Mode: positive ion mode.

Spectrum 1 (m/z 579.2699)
73.029 (9, C3H5O2+), 86.097 (4, C5H12N+), 87.044 (4, C4H7O2+), 89.060 (17), 102.068 (4), 133.065 (27, C9H9O+), 133.086 (7), 139.039 (8, C7H7O3+), 151.039 (37, C8H7O3+), 166.087 (100, C9H12NO2+), 167.090 (8), 177.113 (4), 180.102 (45, C10H14NO2+), 181.106 (6), 271.097 (33, C16H15O4+), 272.101 (5), 289.107 (23, C16H17O5+), 290.111 (5), 291.170 (21, C16H23N2O3+), 303.170 (12, C17H23N2O3+), 304.118 (8, C16H18NO5+), 316.118 (12, C17H18NO5+), 436.176 (12, C25H26NO6+ (loss of C7H13NO2)), 454.186 (48, C25H28NO7+ (loss of C7H11NO)), 455.190 (16)
Tentative composition C32H39N2O8+. It comes off at 235 s.

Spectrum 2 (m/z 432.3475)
84.081 (6, C5H10N+), 112.076 (28, C6H10NO+), 414.337 (100, C27H44NO2+ (loss of H2O)), 415.340 (35)
Tentatively CC1CNC2C(C)C3C(CC4C5CCC6CC(O)CCC6(C)C5CCC43C)OC2(O)C1 or a related isomer (C27H45NO3, [M+H]+). It comes off at 217 s.
Structure candidates for C27H45NO3 [M+H]+, most likely first: CC1CNC2C(C)C3C(CC4C5CCC6CC(O)CCC6(C)C5CCC43C)OC2(O)C1: 0.35; CC1CNC2(CC1O)OC1CC3C4CCC5CC(O)CCC5(C)C4CCC3(C)C1C2C: 0.06; Peimine, CC1CCC2N(C1)CC1C3CC4C(CC(O)C5CC(O)CCC54C)C3CCC1C2(C)O: 0.03; other: 0.56

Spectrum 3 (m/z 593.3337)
55.055 (9, C4H7+), 58.042 (12), 73.029 (47, C3H5O2+), 73.065 (9, C4H9O+), 80.055 (22), 83.086 (11, C6H11+), 87.044 (25, C4H7O2+), 89.060 (100), 102.068 (20), 124.081 (15), 126.092 (11, C7H12NO+), 133.086 (47), 146.094 (7), 155.099 (6), 166.087 (8, C9H12NO2+), 177.113 (19), 180.102 (15, C10H14NO2+), 221.139 (10), 285.160 (7, C17H21N2O2+), 301.155 (15, C17H21N2O3+), 329.150 (7, C18H21N2O4+), 343.166 (36, C19H23N2O4+), 344.173 (86, C19H24N2O4+•), 345.180 (42), 468.250 (15, C26H34N3O5+ (loss of C7H11NO)), 469.255 (7), 470.266 (14, C26H36N3O5+ (loss of C7H9NO)), 593.334 (10, C33H45N4O6+ precursor)
C33H45N4O6+; most likely C33H44N4O6 as [M+H]+. No structure assigned. A better scan would help confirm this. It comes off at 221 s.
Structure candidates for C33H44N4O6 [M+H]+, most likely first: CCC1=C(C)C(Cc2[nH]c(C=C3N=C(CC4NC(=O)C(C)C4CC)C(C)=C3CCC(=O)O)c(CCC(=O)O)c2C)NC1=O (in silico): 0.13; other: 0.87

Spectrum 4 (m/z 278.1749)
86.097 (100, C5H12N+ (piece *N1CCCCC1)), 87.100 (5), 112.076 (6, C6H10NO+ (piece *C(=O)N1CCCCC1)), 149.060 (5, C9H9O2+ (loss of C7H15NO)), 168.139 (7, C10H18NO+ (piece *CCCCC(=O)N1CCCCC1)), 193.087 (4, C11H13O3+ (piece *C(=O)CCCCc1ccc(O)c(O)c1)), 278.175 (64, C16H24NO3+ precursor)
[M+H]+ of C16H23NO3, probably O=C(CCCCc1ccc(O)c(O)c1)N1CCCCC1. It comes off at 218 s.
Structure candidates for C16H23NO3 [M+H]+, most likely first: O=C(CCCCc1ccc(O)c(O)c1)N1CCCCC1: 0.80; other: 0.20

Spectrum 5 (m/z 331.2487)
67.055 (35, C5H7+), 69.070 (34, C5H9+), 71.050 (23, C4H7O+), 79.054 (36, C6H7+), 81.070 (78, C6H9+), 83.086 (24, C6H11+), 91.054 (22, C7H7+), 93.070 (50, C7H9+), 95.086 (88, C7H11+), 105.070 (34, C8H9+), 107.086 (55, C8H11+), 109.101 (48, C8H13+), 119.086 (28, C9H11+), 121.102 (81, C9H13+), 125.096 (23, C8H13O+), 131.086 (23, C10H11+), 133.065 (100, C9H9O+ (loss of C9H26O4)), 133.102 (25, C10H13+ (loss of C8H22O5)), 135.117 (76, C10H15+ (loss of C8H20O5)), 145.101 (28, C11H13+ (loss of C7H22O5)), 147.044 (24), 147.117 (24, C11H15+ (loss of C7H20O5)), 149.133 (28, C11H17+ (loss of C7H18O5)), 193.087 (72), 206.118 (84), 233.154 (24, C15H21O2+ (loss of C3H14O3)), 277.216 (82, C18H29O2+ (loss of 3 H2O)), 295.227 (27, C18H31O3+ (loss of 2 H2O))
C18H35O5+; most likely C18H34O5 as [M+H]+. No structure assigned. It comes off at 217 s.

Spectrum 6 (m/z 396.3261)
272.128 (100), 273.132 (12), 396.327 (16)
Tentative composition C27H42NO+. This ion alone may not settle the call. Much of the strong signal is not assigned to this ion. It comes off at 220 s.

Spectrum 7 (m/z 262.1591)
70.065 (19, C4H8N+ (loss of C15H12)), 115.055 (7, C9H7+ (loss of C10H13N)), 153.070 (8, C12H9+ (loss of C7H11N)), 191.086 (26, C15H11+ (loss of C4H9N)), 192.089 (4), 203.086 (3, C16H11+ (loss of C3H9N)), 205.102 (12, C16H13+ (loss of C3H7N)), 215.086 (11), 216.094 (47, C17H12+•), 217.097 (9), 229.102 (7), 231.117 (74, C18H15+ (loss of CH5N)), 232.120 (14), 262.159 (100, C19H20N+ precursor)
Tentatively Norcyclobenzaprine, CNCCC=C1c2ccccc2C=Cc2ccccc21 or a related isomer (C19H19N, [M+H]+). Likely class: Dibenzocycloheptenes. It comes off at 219 s.
Structure candidates for C19H19N [M+H]+, most likely first: Norcyclobenzaprine, CNCCC=C1c2ccccc2C=Cc2ccccc21: 0.24; CNCCC=C1C=c2ccccc2=Cc2ccccc21: 0.10; CNCC=CC12CC(c3ccccc31)c1ccccc12: 0.06; other: 0.60

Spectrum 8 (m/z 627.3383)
121.065 (5, C8H9O+), 124.076 (6, C7H10NO+), 126.092 (5, C7H12NO+), 166.087 (7, C9H12NO2+), 168.102 (4, C9H14NO2+), 180.102 (100, C10H14NO2+), 181.105 (8), 182.118 (4, C10H16NO2+), 194.118 (15, C11H16NO2+), 195.122 (6), 202.085 (9), 291.171 (4, C16H23N2O3+), 303.171 (21, C17H23N2O3+), 304.174 (5), 308.147 (7), 326.157 (4, C11H24N3O8+), 327.132 (9), 337.177 (6, C17H25N2O5+), 359.160 (5, C19H23N2O5+), 377.171 (21, C19H25N2O6+), 378.175 (7), 466.235 (6, C26H32N3O5+ (loss of C7H15NO3)), 502.257 (7, C26H36N3O7+ (loss of C7H11NO))
Tentative composition C33H47N4O8+. This ion alone may not settle the call. It comes off at 220 s.

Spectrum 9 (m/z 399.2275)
107.049 (31, C7H7O+), 108.081 (14, C7H10N+), 150.092 (14, C9H12NO+), 168.102 (100, C9H14NO2+), 169.106 (9), 180.102 (5, C10H14NO2+), 274.144 (14, C16H20NO3+ (loss of C7H11NO)), 275.176 (14, C16H23N2O2+ (loss of C7H8O2)), 293.186 (34, C16H25N2O3+ (loss of C7H6O)), 294.190 (6)
C23H31N2O4+; most likely C23H30N2O4 as [M+H]+. No structure assigned. It comes off at 227 s.

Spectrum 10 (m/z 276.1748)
58.066 (24, C3H8N+ dimethyliminium), 84.081 (15, C5H10N+ (loss of C15H12)), 105.070 (1, C8H9+ (loss of C12H13N)), 115.055 (3, C9H7+ (loss of C11H15N)), 117.070 (2, C9H9+ (loss of C11H13N)), 153.070 (3, C12H9+ (loss of C8H13N)), 191.086 (13, C15H11+ (loss of C5H11N)), 192.089 (2), 203.086 (2, C16H11+ (piece *C=C1c2ccccc2C=Cc2ccccc21)), 205.102 (10, C16H13+ (piece *C=C1c2ccccc2C=Cc2ccccc21)), 206.105 (2), 215.086 (4), 216.094 (22, C17H12+•), 217.097 (4), 229.101 (3), 231.117 (32, C18H15+ (loss of C2H7N)), 232.120 (6), 233.133 (2, C18H17+ (loss of C2H5N)), 276.175 (100, C20H22N+ precursor)
[M+H]+ of C20H21N, probably cyclobenzaprine, CN(C)CCC=C1c2ccccc2C=Cc2ccccc21. It comes off at 221 s.
Structure candidates for C20H21N [M+H]+, most likely first: cyclobenzaprine, CN(C)CCC=C1c2ccccc2C=Cc2ccccc21: 0.75; other: 0.25

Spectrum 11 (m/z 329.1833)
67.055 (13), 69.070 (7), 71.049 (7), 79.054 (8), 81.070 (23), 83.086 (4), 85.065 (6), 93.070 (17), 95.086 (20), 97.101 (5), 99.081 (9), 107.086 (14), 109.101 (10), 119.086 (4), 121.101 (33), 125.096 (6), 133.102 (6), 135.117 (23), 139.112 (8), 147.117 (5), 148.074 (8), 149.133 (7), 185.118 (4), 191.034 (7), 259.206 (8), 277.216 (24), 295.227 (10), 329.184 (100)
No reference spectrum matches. No confident formula. By mass alone: 149.133 C11H17+, 147.117 C11H15+, 139.112 C9H15O+, 135.117 C10H15+, 133.102 C10H13+, 125.096 C8H13O+, 121.101 C9H13+, 119.086 C9H11+, 109.101 C8H13+, 107.086 C8H11+, 99.081 C6H11O+, 97.101 C7H13+, 95.086 C7H11+, 93.070 C7H9+, 85.065 C5H9O+, 83.086 C6H11+, 81.070 C6H9+, 79.054 C6H7+, 71.049 C4H7O+, 69.070 C5H9+, 67.055 C5H7+. It comes off at 219 s.

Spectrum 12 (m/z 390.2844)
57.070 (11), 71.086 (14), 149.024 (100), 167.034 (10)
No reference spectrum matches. No confident formula. By mass alone: 71.086 C5H11+, 57.070 C4H9+. It comes off at 218 s.

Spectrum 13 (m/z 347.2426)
67.055 (11, C5H7+), 69.070 (7, C5H9+), 81.070 (21, C6H9+), 93.070 (11, C7H9+), 95.086 (19, C7H11+), 105.070 (6, C8H9+), 107.086 (11, C8H11+), 109.101 (15, C8H13+), 119.086 (8, C9H11+), 121.101 (17, C9H13+), 131.086 (8, C10H11+), 133.102 (14, C10H13+), 135.117 (8, C10H15+), 145.102 (9, C11H13+), 147.117 (11, C11H15+), 149.096 (9, C10H13O+ (loss of C8H22O5)), 153.091 (12, C9H13O2+ (loss of C9H22O4)), 159.117 (8, C12H15+ (loss of C6H20O6)), 167.107 (10, C10H15O2+ (loss of C8H20O4)), 239.180 (7), 247.206 (7, C17H27O+ (loss of CH8O5)), 257.190 (11, C18H25O+ (loss of H10O5)), 265.216 (8, C17H29O2+ (loss of CH6O4)), 275.201 (72, C18H27O2+ (loss of H8O4)), 276.204 (14), 293.211 (100, C18H29O3+ (loss of 3 H2O)), 294.215 (21), 311.222 (11, C18H31O4+ (loss of 2 H2O))
C18H35O6+; most likely C18H34O6 as [M+H]+. No structure assigned. It comes off at 226 s.
Structure candidates for C18H34O6 [M+H]+, most likely first: Phloionic acid, O=C(O)CCCCCCCC(O)C(O)CCCCCCCC(=O)O: 0.30; other: 0.70

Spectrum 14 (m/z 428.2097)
123.117 (6, C9H15+), 165.091 (100, C10H13O2+), 166.087 (5, C9H12NO2+), 166.095 (11), 168.102 (6, C9H14NO2+), 180.102 (15, C10H14NO2+), 276.127 (11, C12H22NO4S+ (loss of C9H12O2)), 303.133 (4), 303.171 (6), 304.118 (6)
C21H34NO6S+; most likely C21H33NO6S as [M+H]+. No structure assigned. It comes off at 224 s.
Structure candidates for C21H33NO6S [M+H]+, most likely first: Cc1c(C)c2c(c(C)c1O)CCC(C)(CCCC(C)C(=O)NCCS(=O)(=O)O)O2 (in silico): 0.18; other: 0.82

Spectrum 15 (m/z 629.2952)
70.066 (11, C4H8N+), 73.029 (16, C3H5O2+), 84.081 (7, C5H10N+), 86.097 (11, C5H12N+), 87.044 (13, C4H7O2+), 89.060 (38), 102.068 (7), 120.081 (7, C8H10N+), 126.092 (8, C7H12NO+), 132.042 (16, C6H7NNaO+), 133.086 (27), 146.058 (7, C7H9NNaO+), 166.086 (15, C9H12NO2+), 177.113 (11), 180.102 (100, C10H14NO2+), 181.106 (22), 202.085 (70, C10H13NNaO2+), 204.064 (36, C9H11NNaO3+), 205.072 (9), 303.170 (15, C17H23N2O3+), 325.153 (26, C17H22N2NaO3+), 326.157 (6), 327.132 (97), 327.168 (17), 328.135 (16), 329.148 (20, C16H22N2NaO4+), 335.161 (7, C17H23N2O5+), 378.173 (6)
Tentative composition C33H42N4NaO7+. It comes off at 217 s.

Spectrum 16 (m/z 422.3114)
67.055 (52, C5H7+), 71.086 (35, C5H11+), 79.054 (23, C6H7+), 81.070 (78, C6H9+), 83.086 (24, C6H11+), 93.070 (30, C7H9+), 95.086 (29, C7H11+), 97.101 (39, C7H13+), 99.081 (38, C6H11O+), 103.039 (24, C4H7O3+), 107.086 (31, C8H11+), 109.101 (37, C8H13+), 113.060 (24, C6H9O2+), 121.101 (26, C9H13+), 123.117 (54, C9H15+), 125.097 (44, C8H13O+), 135.117 (34, C10H15+), 149.133 (27, C11H17+), 151.112 (39, C10H15O+), 155.107 (31, C9H15O2+), 161.133 (27, C12H17+), 173.118 (81, C9H17O3+), 177.128 (35, C12H17O+), 179.144 (28, C12H19O+), 189.113 (54, C9H17O4+), 195.139 (43, C12H19O2+), 215.164 (27, C12H23O3+), 277.217 (100, C18H29O2+ (loss of C3H15NO5))
Probably MG 18:1;O3, C21H40O7, as [M+NH4]+. It comes off at 229 s.

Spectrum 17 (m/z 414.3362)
81.034 (3, C5H5O+), 81.070 (2, C6H9+), 84.081 (5, C5H10N+), 86.097 (4, C5H12N+), 107.086 (3, C8H11+), 108.081 (5, C7H10N+), 109.101 (2, C8H13+), 112.076 (22, C6H10NO+), 123.044 (6, C7H7O2+), 126.092 (2, C7H12NO+), 137.060 (3, C8H9O2+), 147.117 (2, C11H15+), 150.092 (4, C9H12NO+), 151.076 (2, C9H11O2+), 161.132 (2, C12H17+), 166.087 (2, C9H12NO2+), 168.102 (26, C9H14NO2+), 169.105 (2), 180.103 (2, C10H14NO2+), 255.211 (2, C19H27+ (loss of C8H17NO2)), 273.222 (2, C19H29O+ (loss of C8H15NO)), 275.175 (2), 289.129 (4), 290.103 (19), 290.139 (6), 291.107 (3), 293.186 (9), 414.337 (100, C27H44NO2+ precursor)
Tentative composition C27H44NO2+. It comes off at 218 s.
Structure candidates for C27H43NO2 [M+H]+, most likely first: CC1C=CC2(NC1)OC1CC3C4CCC5CC(O)CCC5(C)C4CCC3(C)C1C2C (in silico): 0.07; CC1CN=C(C(=O)C(C)C2CCC3C4CCC5CC(O)CCC5(C)C4CCC23C)C1: 0.05; CC1CNC2=C(C1)OC1CC3C4CCC5CC(O)CCC5(C)C4CCC3(C)C1C2C: 0.04; other: 0.84

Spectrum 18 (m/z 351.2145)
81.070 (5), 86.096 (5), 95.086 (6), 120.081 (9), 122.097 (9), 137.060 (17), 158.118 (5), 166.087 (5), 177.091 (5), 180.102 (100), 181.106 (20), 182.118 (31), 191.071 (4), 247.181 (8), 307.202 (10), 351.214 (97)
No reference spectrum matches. No confident formula. By mass alone: 158.118 C8H16NO2+, 137.060 C8H9O2+, 122.097 C8H12N+, 120.081 C8H10N+, 95.086 C7H11+, 86.096 C5H12N+. It comes off at 216 s.

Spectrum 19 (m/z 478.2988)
104.107 (6, C5H14NO+), 380.332 (100, C27H42N+ (loss of H2O4S)), 381.335 (30), 398.342 (36, C27H44NO+ (loss of SO3)), 399.346 (11), 478.299 (47, C27H44NO4S+ precursor)
Tentative composition C27H44NO4S+. It comes off at 220 s.

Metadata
Species: Homo sapiens
MS platform: Q Exactive
Preparation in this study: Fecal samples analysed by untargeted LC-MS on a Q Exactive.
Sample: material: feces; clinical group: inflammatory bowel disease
Study: IBD Stool Samples Metabolomics
